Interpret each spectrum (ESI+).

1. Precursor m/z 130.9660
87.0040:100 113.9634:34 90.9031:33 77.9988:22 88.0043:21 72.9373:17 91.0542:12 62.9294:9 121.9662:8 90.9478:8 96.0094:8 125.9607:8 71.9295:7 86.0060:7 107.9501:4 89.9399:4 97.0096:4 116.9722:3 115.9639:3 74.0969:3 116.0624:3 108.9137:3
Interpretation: Reads as inorganic or metal-containing ion. Estimated probability 0.80. Eluted at 437 s.

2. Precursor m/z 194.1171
194.1173:100[C11H16NO2+ precursor] 135.0439:60[C8H7O2+ loss of C3H9N] 148.9767:17 58.0655:16[C3H8N+ loss of C8H8O2] 111.9682:15 71.9520:14 130.9664:10 135.1167:5[C10H15+ loss of CHNO2] 129.9786:5 70.9421:5 112.9664:3 175.1479:2 107.0853:2 130.9885:2 93.0696:2 81.0697:2 112.9785:2 95.0854:2 107.0490:2 136.0476:2 130.9754:2 121.1003:2
Interpretation: [M]+ of C11H16NO2; best candidate, uncertain: (4-carboxyphenyl)methyl-trimethylazanium, C[N+](C)(C)Cc1ccc(C(=O)O)cc1. Estimated probability 0.52. Eluted at 429 s.
Chance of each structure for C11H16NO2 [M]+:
- 0.52 (4-carboxyphenyl)methyl-trimethylazanium, C[N+](C)(C)Cc1ccc(C(=O)O)cc1
- 0.48 something else

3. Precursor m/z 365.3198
365.3201:100[C27H41+ precursor] 95.0853:27[C7H11+] 161.1326:26[C12H17+] 159.1159:12[C12H15+] 123.1164:11[C9H15+] 109.1009:11[C8H13+] 121.1011:11[C9H13+] 81.0699:11[C6H9+] 187.1473:10[C14H19+ loss of C13H22] 201.1640:9[C15H21+ loss of C12H20] 107.0853:8[C8H11+] 227.1804:8[C17H23+ loss of C10H18] 91.9109:8 173.1318:7[C13H17+ loss of C14H24] 231.2382:7 147.1165:7[C11H15+] 222.0584:7 147.8207:6 147.9781:5
Interpretation: Tentative composition C27H41+. Estimated probability 0.66. Eluted at 428 s.
Chance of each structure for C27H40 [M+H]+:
- 0.08 C=C(C)C=CC=C(C)C1=CCC2C3CCC4CCCCC4(C)C3CCC12C
- 0.06 CCC=C=C(C)C1CCC2C3CC=C4CC=C(C)CCC4(C)C3CCC12C
- 0.06 CC=CC(C=CC=C(C)C=CC1=C(C)CCCC1(C)C)=CC(C)=CCCC
- 0.80 something else

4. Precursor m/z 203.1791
203.1792:100[C15H23+ precursor] 111.9682:46 95.0854:45[C7H11+ loss of C8H12] 133.1009:32[C10H13+ loss of C5H10] 147.1167:31[C11H15+ loss of C4H8] 119.0853:29[C9H11+ loss of C6H12] 105.0699:23[C8H9+ loss of C7H14] 129.9785:19 161.1326:10[C12H17+ loss of C3H6] 175.1481:10[C13H19+ loss of C2H4] 107.0855:9[C8H11+ loss of C7H12] 109.1010:9[C8H13+ loss of C7H10] 121.1009:7[C9H13+ loss of C6H10] 112.9664:6 161.8233:5 142.1237:4
Interpretation: The ion is C15H23+. Estimated probability 1.00. Eluted at 429 s.

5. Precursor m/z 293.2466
95.0853:100[C7H11+ loss of C12H22O2] 81.0700:91[C6H9+] 109.1011:68[C8H13+ loss of C11H20O2] 67.0544:66[C5H7+] 123.1170:38[C9H15+ loss of C10H18O2] 293.2472:32[C19H33O2+ precursor] 151.1118:22[C10H15O+ loss of C9H18O] 137.1325:20[C10H17+ loss of C9H16O2] 135.1165:11[C10H15+ loss of C9H18O2] 261.2213:11[C18H29O+ loss of CH4O] 131.0854:8[C10H11+ loss of C9H22O2] 69.0702:8[C5H9+] 121.1013:7[C9H13+ loss of C10H20O2] 93.0698:7[C7H9+] 79.0541:6[C6H7+] 243.2128:5 231.9825:5 55.0544:5[C4H7+]
Interpretation: Likely the lipid FA 18:3 methyl ester (C19H32O2, [M+H]+). Estimated probability 0.74. Eluted at 429 s.

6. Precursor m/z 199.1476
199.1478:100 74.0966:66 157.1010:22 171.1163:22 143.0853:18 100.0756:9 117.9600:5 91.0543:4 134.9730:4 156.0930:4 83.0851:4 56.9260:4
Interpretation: The ion is C15H19+. Eluted at 422 s.

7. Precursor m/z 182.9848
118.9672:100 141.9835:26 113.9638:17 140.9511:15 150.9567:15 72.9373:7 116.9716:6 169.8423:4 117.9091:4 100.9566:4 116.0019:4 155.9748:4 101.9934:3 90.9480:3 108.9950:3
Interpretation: Reads as inorganic or metal-containing ion. Estimated probability 0.80. Eluted at 429 s.

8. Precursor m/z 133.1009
133.1010:100[C10H13+ precursor] 105.0698:47[C8H9+ loss of C2H4] 92.8998:23 91.0543:22[C7H7+ loss of C3H6] 89.0020:6 131.0852:5 123.9640:5 64.9276:4 98.0069:4 90.9032:3 118.0775:3 118.9676:3 67.9363:2
Interpretation: The ion is C10H13+. This scan alone may not settle the call. Estimated probability 0.98. Eluted at 428 s.

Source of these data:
Source: Mus musculus
MS platform: Q Exactive
Study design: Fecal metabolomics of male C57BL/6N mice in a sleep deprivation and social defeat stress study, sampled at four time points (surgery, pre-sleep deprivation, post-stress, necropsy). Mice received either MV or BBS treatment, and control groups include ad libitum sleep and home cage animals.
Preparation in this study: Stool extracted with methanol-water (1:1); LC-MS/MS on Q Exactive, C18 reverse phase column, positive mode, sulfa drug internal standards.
This injection: strain: C57BL/6N; material: stool; treatment: MV; extract: methanol-water (1:1); time: pre sleep deprivation; method: C18 reverse phase, positive mode, Q Exactive; sleep: ad libitum; latitude and longitude as deposited: 42.06 N, 87.67 W
Title: ONR Primary - Stool
Tags: sleep, GNPS, ONR, Stool, Metabolomics
